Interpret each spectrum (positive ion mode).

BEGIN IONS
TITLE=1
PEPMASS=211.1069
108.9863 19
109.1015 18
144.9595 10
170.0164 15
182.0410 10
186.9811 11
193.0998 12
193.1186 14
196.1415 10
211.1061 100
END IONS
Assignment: Small ions: 109.1015 C8H13+. No formula scored well. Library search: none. It comes off at 105 s.

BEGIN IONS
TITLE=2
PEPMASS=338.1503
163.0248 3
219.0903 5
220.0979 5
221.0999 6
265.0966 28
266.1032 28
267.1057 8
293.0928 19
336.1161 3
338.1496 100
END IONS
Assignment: Composition C19H20N3O3+; not identified further. It comes off at 172 s.

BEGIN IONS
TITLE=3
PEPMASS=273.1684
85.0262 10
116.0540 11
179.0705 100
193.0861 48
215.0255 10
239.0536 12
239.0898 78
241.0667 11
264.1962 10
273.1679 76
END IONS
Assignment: No formula scored well. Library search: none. It comes off at 200 s.

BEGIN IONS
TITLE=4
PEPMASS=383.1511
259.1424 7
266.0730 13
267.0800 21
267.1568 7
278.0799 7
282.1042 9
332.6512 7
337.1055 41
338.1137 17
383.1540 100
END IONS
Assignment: Tentative composition C22H24ClN2O2+. This scan alone may not settle the call. It comes off at 329 s.

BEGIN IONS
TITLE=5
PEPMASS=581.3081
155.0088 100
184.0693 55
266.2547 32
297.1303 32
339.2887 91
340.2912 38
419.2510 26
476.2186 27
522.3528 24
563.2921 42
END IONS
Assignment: No formula scored well. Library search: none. It comes off at 480 s.

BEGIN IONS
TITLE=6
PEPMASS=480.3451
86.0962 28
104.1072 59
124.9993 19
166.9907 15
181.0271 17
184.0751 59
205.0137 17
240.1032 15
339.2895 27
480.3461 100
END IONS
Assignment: Likely formula C24H50NO6P ([M+H]+, ion C24H51NO6P+). It comes off at 496 s.

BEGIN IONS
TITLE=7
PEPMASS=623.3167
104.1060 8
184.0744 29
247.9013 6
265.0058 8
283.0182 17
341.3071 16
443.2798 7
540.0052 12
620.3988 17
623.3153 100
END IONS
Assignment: No formula scored well. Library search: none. It comes off at 518 s.

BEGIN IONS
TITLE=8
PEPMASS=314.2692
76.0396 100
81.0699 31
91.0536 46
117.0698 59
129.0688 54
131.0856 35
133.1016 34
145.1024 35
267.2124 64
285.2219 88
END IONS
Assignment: Tentative composition C18H36NO3+. This scan alone may not settle the call. It comes off at 553 s.

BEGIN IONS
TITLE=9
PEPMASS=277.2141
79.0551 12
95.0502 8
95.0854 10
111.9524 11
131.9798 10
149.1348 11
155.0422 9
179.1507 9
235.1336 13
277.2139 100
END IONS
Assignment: Composition C16H30NaO2+; not identified further. Another ion of the same compound would help confirm this. It comes off at 585 s.

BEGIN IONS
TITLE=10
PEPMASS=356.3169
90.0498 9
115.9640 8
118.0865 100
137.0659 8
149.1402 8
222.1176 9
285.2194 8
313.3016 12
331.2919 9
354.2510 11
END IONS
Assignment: Tentatively N-Palmitoyl valine, CCCCCCCCCCCCCCCC(=O)NC(C(=O)O)C(C)C or a related isomer (C21H41NO3, [M+H]+). Class: Carboxylic acids and derivatives. It comes off at 610 s.
Peaks:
  118.0865 C5H12NO2+

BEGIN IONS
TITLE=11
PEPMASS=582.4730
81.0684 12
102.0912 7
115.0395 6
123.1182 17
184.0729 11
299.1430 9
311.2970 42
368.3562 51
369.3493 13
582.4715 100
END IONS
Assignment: Tentative composition C34H64NO6+. This scan alone may not settle the call. It comes off at 627 s.

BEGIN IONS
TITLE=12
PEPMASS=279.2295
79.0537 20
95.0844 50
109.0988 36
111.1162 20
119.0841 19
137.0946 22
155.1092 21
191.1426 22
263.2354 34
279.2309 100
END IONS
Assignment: Tentative composition C16H32NaO2+. This scan alone may not settle the call. It comes off at 631 s.

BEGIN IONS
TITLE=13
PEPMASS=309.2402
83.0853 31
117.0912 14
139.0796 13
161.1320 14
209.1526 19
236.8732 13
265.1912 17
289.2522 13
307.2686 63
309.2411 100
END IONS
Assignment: Small ions: 161.1320 C12H17+, 117.0912 C6H13O2+, 83.0853 C6H11+. No formula scored well. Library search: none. It comes off at 633 s.

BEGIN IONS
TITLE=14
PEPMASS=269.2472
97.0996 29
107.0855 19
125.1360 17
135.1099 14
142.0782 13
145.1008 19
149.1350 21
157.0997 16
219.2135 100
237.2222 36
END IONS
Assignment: Composition C17H33O2+; not identified further. Some main peaks are unassigned, so the spectrum may be mixed. It comes off at 678 s.

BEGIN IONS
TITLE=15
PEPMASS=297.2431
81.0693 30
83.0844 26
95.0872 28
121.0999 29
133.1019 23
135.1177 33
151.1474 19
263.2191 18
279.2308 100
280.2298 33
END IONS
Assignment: Composition C18H33O3+; not identified further. It comes off at 696 s.

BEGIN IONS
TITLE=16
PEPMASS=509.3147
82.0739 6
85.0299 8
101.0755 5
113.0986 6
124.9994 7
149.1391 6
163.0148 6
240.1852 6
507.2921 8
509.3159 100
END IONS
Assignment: Tentative composition C30H47NaO3P+. Another ion of the same compound would help confirm this. It comes off at 731 s.

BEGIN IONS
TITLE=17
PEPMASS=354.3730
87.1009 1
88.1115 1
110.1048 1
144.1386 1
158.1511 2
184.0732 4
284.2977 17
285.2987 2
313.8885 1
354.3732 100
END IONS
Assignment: Composition C23H48NO+; not identified further. It comes off at 734 s.

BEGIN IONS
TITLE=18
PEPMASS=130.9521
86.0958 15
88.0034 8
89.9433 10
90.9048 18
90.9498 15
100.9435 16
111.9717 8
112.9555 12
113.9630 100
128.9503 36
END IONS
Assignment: Likely inorganic or metal-containing ion. It comes off at 899 s.

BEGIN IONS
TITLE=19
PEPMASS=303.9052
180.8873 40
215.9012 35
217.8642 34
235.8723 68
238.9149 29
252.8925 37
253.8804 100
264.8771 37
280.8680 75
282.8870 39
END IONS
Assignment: Likely inorganic or metal-containing ion. It comes off at 900 s.

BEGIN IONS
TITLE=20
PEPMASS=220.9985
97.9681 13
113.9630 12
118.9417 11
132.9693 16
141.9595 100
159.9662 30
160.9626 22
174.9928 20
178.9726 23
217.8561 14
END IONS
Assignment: Likely inorganic or metal-containing ion. It comes off at 900 s.

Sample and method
Source: Homo sapiens
Instrument: maXis 4G
Preparation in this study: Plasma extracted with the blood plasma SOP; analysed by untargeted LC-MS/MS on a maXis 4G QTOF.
Clinical group: healthy
Material: blood plasma
Project: Nobel twin study blood plasma
Tags: blood, serum, twins, NAFLD, Cirrhosis
Repository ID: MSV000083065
